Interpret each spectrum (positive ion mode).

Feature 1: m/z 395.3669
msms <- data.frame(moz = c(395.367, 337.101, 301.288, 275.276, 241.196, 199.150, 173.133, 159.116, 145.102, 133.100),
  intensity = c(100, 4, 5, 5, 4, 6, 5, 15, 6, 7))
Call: The ion is C29H47+. RT = 525 s

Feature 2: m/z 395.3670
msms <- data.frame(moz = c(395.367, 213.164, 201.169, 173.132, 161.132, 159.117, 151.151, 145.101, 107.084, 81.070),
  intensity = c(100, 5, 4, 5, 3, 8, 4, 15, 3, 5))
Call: Best ion formula, uncertain: C29H47+. RT = 526 s

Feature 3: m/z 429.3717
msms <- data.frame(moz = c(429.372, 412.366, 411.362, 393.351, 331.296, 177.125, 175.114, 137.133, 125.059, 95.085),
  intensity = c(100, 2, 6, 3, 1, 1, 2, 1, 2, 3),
  label = c("C29H49O2+ precursor", NA, "C29H47O+", "C29H45+", NA, NA, NA, "C10H17+", "C7H9O2+", "C7H11+"))
Call: C29H49O2+; most likely C29H48O2 as [M+H]+. No structure assigned. Likely class: Steroids and steroid derivatives. (p = 0.86). RT = 537 s.
Candidates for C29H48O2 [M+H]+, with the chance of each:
6alpha-hydroxystigmast-4-en-3-one, CCC(CCC(C)C1CCC2C3CC(O)C4=CC(=O)CCC4(C)C3CCC12C)C(C)C, p=18%
1alpha-Hydroxyvitamin D5, C=C1C(=CC=C2CCCC3(C)C2CCC3C(C)CCC(CC)C(C)C)CC(O)CC1O, p=8%
CCC(CCC(C)C1CCC2C3C(=O)C=C4CC(O)CCC4(C)C3CCC12C)C(C)C, p=5%
CC(C)CCCC(C)C1CCC2C3CC=C4C(C)(C)C(O)CC(=O)C4(C)C3CCC12C, p=4%
none of these, p=65%

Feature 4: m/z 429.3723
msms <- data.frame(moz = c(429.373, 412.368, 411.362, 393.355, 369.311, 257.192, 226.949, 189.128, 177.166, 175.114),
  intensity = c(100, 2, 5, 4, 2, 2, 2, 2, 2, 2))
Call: The ion is C29H49O2+. RT = 537 s

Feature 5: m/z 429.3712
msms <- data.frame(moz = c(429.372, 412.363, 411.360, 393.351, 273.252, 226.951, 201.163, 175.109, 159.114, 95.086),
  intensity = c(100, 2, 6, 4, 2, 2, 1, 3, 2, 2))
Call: The ion is C29H49O2+. RT = 536 s

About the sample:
Source given for the study: Homo sapiens
Acquired on: maXis
Preparation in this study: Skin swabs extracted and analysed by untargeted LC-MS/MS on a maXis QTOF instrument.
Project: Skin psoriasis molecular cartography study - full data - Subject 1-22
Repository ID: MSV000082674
